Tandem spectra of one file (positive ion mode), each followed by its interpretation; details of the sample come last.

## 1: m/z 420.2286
{130.0648, 165} [C9H8N+]
{166.0871, 317} [C9H12NO2+]
{180.1025, 117} [C10H14NO2+]
{280.1223, 45}
{295.1447, 1000} [C18H19N2O2+]
{296.1475, 266}
Result: Best ion formula, uncertain: C25H30N3O3+. It comes off at 5.0 min.

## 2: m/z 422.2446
{108.0814, 108} [C7H10N+]
{130.0652, 1000} [C9H8N+]
{131.0674, 137}
{150.0912, 32}
{166.0868, 226} [C9H12NO2+]
{168.1018, 291} [C9H14NO2+]
{169.1045, 32}
{180.1034, 303}
{235.1217, 46}
{293.1852, 69} [C16H25N2O3+]
{295.1445, 809} [C18H19N2O2+]
{296.1445, 179} [C22H18N+]
{353.2496, 45}
{371.2618, 38}
Result: Best ion formula, uncertain: C25H32N3O3+. It comes off at 5.1 min.

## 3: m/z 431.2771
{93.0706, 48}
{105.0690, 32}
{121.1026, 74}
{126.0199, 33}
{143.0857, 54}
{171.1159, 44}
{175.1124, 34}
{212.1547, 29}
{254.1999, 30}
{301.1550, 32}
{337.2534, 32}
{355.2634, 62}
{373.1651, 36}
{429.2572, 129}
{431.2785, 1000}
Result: Composition C24H40NaO5+; not identified further. A better scan would help confirm this. It comes off at 5.2 min.

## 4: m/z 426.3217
{109.1011, 49} [C8H13+]
{123.1163, 49} [C9H15+]
{126.0219, 43}
{133.1014, 43} [C10H13+]
{135.1183, 45}
{145.1007, 62} [C11H13+]
{147.1166, 126} [C11H15+]
{149.1311, 46}
{157.1026, 55}
{159.1184, 82}
{161.1309, 80}
{165.0938, 59}
{181.1218, 47} [C11H17O2+]
{187.1475, 45} [C14H19+]
{211.1449, 45}
{213.1649, 108} [C16H21+]
{227.1813, 85}
{245.1547, 127}
{247.1705, 92}
{254.2068, 43}
{337.2450, 82}
{355.2632, 1000} [C24H35O2+ loss of H9NO3]
{356.2691, 305}
{357.2804, 59}
{373.2756, 147}
Result: Best ion formula, uncertain: C24H44NO5+. Another ion of the same compound would help confirm this. It comes off at 5.2 min.

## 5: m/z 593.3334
{124.0756, 44} [C7H10NO+]
{180.1022, 1000} [C10H14NO2+]
{181.1055, 107}
{303.1706, 445} [C17H23N2O3+]
{304.1730, 101}
{343.1642, 95}
{344.1708, 65}
{468.2492, 68} [C26H34N3O5+]
Result: [M+H]+ of C33H44N4O6; best candidate, uncertain: Urobilinogen, CCC1=C(C)C(Cc2[nH]c(Cc3[nH]c(CC4NC(=O)C(C)=C4CC)c(C)c3CCC(=O)O)c(CCC(=O)O)c2C)NC1=O. Class: Tetrapyrroles and derivatives. It comes off at 5.3 min.
Candidates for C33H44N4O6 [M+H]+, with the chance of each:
  0.65 Urobilinogen, CCC1=C(C)C(Cc2[nH]c(Cc3[nH]c(CC4NC(=O)C(C)=C4CC)c(C)c3CCC(=O)O)c(CCC(=O)O)c2C)NC1=O
  0.06 CCC1=C(C)C(Cc2[nH]c(Cc3[nH]c(CC4NC(=O)C(CC)=C4C)c(C)c3CCC(=O)O)c(CCC(=O)O)c2C)NC1=O
  0.29 none of these

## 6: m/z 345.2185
{123.0537, 58}
{145.0524, 30}
{146.0604, 373} [C9H8NO+]
{147.0564, 201} [C8H7N2O+]
{160.0625, 63}
{161.0715, 99} [C9H9N2O+]
{162.0548, 91} [C9H8NO2+]
{170.0615, 53}
{171.0584, 30}
{172.0380, 56}
{173.0735, 30}
{180.1027, 36}
{184.0746, 129}
{185.0783, 79}
{186.0761, 40}
{187.0853, 110}
{198.0539, 33}
{199.0884, 51}
{200.0951, 53}
{201.0692, 52}
{201.1025, 43} [C12H13N2O+]
{205.0626, 69}
{206.0685, 123} [C10H10N2O3+•]
{207.0753, 31}
{216.0652, 115} [C12H10NO3+]
{219.0757, 207} [C11H11N2O3+]
{282.1887, 37}
{284.2018, 477} [C19H26NO+ loss of CH3NO2]
{285.1962, 1000} [C18H25N2O+ loss of C2H4O2]
{286.1998, 143}
{287.1989, 32}
{299.2074, 50}
{345.2158, 240} [C20H29N2O3+ precursor]
Result: Likely formula C20H28N2O3 ([M+H]+, ion C20H29N2O3+). It comes off at 5.3 min.

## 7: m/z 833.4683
{187.0610, 58} [C8H11O5+]
{371.2571, 49}
{429.2615, 151} [C24H38NaO5+]
{639.3348, 53} [C31H52NaO12+]
{833.4658, 1000} [C43H70NaO14+ precursor]
Result: Likely formula C43H70O14 ([M+Na]+, ion C43H70NaO14+). Another ion of the same compound would help confirm this. It comes off at 5.4 min.

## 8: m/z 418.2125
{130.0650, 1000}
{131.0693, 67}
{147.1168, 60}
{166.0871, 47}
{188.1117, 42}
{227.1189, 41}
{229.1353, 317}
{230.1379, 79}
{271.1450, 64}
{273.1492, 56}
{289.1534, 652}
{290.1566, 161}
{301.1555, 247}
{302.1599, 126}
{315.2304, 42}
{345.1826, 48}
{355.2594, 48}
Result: Likely formula C25H27N3O3 ([M+H]+, ion C25H28N3O3+). It comes off at 5.4 min.

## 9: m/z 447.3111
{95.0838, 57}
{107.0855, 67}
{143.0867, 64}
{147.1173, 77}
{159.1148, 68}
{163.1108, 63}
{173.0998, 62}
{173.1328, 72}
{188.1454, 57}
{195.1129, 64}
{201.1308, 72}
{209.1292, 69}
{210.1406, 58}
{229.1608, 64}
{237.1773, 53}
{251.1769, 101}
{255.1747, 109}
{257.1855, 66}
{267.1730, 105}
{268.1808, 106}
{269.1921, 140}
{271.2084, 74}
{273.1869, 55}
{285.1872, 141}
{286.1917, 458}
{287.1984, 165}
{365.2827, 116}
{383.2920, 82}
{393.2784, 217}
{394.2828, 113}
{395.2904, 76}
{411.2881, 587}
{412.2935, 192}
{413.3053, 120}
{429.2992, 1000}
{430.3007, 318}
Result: Composition C27H43O5+; not identified further. It comes off at 5.5 min.

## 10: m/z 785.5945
{135.1161, 33}
{147.1173, 50} [C11H15+]
{161.1311, 33}
{221.1535, 37}
{247.1703, 36}
{309.2584, 261} [C23H33+]
{310.2615, 67}
{321.2614, 31}
{326.2594, 31}
{327.2673, 41}
{337.2528, 133} [C24H33O+]
{338.2562, 50}
{339.2676, 182} [C24H35O+]
{340.2753, 47}
{355.2644, 509} [C24H35O2+]
{356.2686, 196}
{357.2798, 1000} [C24H37O2+]
{358.2829, 247}
{359.2844, 42}
{371.2587, 38}
{372.2649, 40}
{373.2745, 742} [C24H37O3+]
{374.2769, 260}
{375.2868, 142}
{391.2837, 430} [C24H39O4+]
{392.2857, 130}
Result: Best ion formula, uncertain: C48H81O8+. It comes off at 5.6 min.

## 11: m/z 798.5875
{309.2585, 169} [C23H33+]
{310.2623, 38}
{337.2534, 70} [C24H33O+]
{355.2641, 327} [C24H35O2+]
{356.2677, 87}
{373.2744, 706} [C24H37O3+]
{374.2780, 189}
{391.2848, 848} [C24H39O4+]
{392.2526, 52}
{392.2878, 232}
{393.2914, 34}
{401.2534, 121} [C21H37O7+]
{401.7558, 62}
{410.2584, 174}
{410.7606, 93}
{413.2670, 1000}
{414.2709, 91}
{431.2771, 35}
{605.3964, 322}
{605.8981, 244}
{606.3992, 94}
Result: Best ion formula, uncertain: C48H80NO8+. Another ion of the same compound would help confirm this. It comes off at 5.6 min.

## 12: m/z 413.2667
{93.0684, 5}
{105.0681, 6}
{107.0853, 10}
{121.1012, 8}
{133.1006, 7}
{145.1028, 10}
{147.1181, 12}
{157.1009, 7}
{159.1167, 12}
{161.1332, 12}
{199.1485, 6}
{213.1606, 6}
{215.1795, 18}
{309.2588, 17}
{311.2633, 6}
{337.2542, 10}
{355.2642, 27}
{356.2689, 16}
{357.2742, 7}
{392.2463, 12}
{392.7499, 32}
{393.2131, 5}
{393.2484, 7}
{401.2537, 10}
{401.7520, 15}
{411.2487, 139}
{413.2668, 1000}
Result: Composition C24H38NaO4+; not identified further. A better scan would help confirm this. It comes off at 5.7 min.

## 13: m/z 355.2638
{95.0851, 58} [C7H11+]
{105.0686, 71}
{107.0861, 123} [C8H11+]
{109.1008, 94} [C8H13+]
{119.0851, 107} [C9H11+]
{121.1010, 87} [C9H13+]
{131.0861, 71} [C10H11+]
{133.1021, 70} [C10H13+]
{135.1158, 101}
{145.1014, 920} [C11H13+]
{146.1046, 124}
{147.1177, 131} [C11H15+]
{149.1328, 396} [C11H17+]
{157.1011, 87} [C12H13+]
{159.1179, 130} [C12H15+]
{161.1340, 112}
{171.1185, 78}
{173.1333, 73} [C13H17+]
{183.1161, 53} [C14H15+]
{185.1316, 73} [C14H17+]
{187.1475, 65} [C14H19+]
{199.1478, 215} [C15H19+]
{200.1505, 57}
{201.1648, 123} [C15H21+]
{209.1329, 53} [C16H17+]
{213.1633, 168} [C16H21+]
{215.1788, 89} [C16H23+]
{227.1438, 55} [C16H19O+]
{227.1812, 98}
{245.1565, 77}
{259.1700, 54} [C17H23O2+ loss of C7H12]
{309.2581, 1000} [C23H33+ loss of CH2O2]
{310.2605, 187}
{319.2454, 53}
{337.2558, 77}
{355.2613, 325} [C24H35O2+ precursor]
Result: [M+H-2H2O]+ of C24H38O4, probably 12-Ketolithocholic acid, CC(CCC(=O)O)C1CCC2C3CCC4CC(O)CCC4(C)C3CC(=O)C12C. Class: Steroids and steroid derivatives. It comes off at 5.7 min.
Candidates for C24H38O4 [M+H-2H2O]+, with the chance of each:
  0.71 12-Ketolithocholic acid, CC(CCC(=O)O)C1CCC2C3CCC4CC(O)CCC4(C)C3CC(=O)C12C
  0.29 none of these

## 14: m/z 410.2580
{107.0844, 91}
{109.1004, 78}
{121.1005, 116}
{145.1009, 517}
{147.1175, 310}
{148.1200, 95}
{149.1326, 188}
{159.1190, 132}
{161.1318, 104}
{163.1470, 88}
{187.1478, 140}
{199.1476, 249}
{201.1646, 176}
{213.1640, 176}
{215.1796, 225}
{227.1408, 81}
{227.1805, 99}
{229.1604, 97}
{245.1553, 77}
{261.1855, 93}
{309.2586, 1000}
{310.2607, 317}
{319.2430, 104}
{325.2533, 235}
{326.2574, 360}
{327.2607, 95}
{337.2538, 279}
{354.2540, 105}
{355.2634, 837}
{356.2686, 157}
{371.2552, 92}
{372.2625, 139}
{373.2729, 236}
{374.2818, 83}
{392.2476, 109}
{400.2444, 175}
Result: Neutral losses: H2O to 392.2476. Fragments with one fitting formula: 149.1326 C11H17+, 145.1009 C11H13+. No confident formula. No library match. It comes off at 5.7 min.

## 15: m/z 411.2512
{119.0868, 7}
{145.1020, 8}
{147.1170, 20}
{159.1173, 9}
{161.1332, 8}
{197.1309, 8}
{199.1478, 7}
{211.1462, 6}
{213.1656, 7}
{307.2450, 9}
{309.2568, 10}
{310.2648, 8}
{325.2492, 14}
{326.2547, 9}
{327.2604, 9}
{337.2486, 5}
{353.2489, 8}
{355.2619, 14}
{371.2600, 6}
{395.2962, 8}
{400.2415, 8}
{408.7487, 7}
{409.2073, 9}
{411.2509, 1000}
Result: Likely formula C24H36O4 ([M+Na]+, ion C24H36NaO4+). It comes off at 5.7 min.

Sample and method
Organism or sample type: Acinonyx jubatus
Instrument: maXis
Study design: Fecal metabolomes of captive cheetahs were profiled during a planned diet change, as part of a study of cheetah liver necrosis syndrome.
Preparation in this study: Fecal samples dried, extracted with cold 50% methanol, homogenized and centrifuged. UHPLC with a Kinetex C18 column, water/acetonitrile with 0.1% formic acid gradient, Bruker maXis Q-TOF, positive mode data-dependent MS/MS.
Method: C18 UHPLC, maXis Q-TOF, positive mode
Material: feces
Extract: 50% methanol
Treatment: diet transition phase 2
Project: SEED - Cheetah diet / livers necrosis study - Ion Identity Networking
